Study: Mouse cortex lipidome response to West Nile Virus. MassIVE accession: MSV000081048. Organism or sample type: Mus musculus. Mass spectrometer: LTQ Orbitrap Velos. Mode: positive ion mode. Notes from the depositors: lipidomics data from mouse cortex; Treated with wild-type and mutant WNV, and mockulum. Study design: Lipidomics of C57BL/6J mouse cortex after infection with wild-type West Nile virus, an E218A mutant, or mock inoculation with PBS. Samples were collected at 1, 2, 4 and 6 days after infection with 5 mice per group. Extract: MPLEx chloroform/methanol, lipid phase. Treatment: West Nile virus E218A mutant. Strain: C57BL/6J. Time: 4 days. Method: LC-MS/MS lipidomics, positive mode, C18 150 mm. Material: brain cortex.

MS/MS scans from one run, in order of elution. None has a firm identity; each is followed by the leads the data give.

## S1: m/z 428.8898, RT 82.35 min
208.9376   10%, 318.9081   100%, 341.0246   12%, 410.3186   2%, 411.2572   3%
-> Reads as inorganic or metal-containing ion. Estimated probability 0.80.

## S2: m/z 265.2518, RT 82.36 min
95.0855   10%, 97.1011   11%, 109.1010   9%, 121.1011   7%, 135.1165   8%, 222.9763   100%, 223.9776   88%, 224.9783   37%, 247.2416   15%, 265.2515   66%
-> Composition C18H33O+; not identified further. Some main peaks are unassigned, so the spectrum may be mixed.

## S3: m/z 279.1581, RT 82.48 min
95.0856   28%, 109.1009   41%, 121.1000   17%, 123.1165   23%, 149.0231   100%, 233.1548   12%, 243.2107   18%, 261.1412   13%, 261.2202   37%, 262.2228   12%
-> C16H23O4+; most likely C16H22O4 as [M+H]+. No structure assigned. Likely class: Benzene and substituted derivatives. This scan alone may not settle the call. Estimated probability 0.76.
Peaks: 149.0231 C8H5O3+ | 123.1165 C9H15+ | 121.1000 C9H13+ | 109.1009 C8H13+ | 95.0856 C7H11+
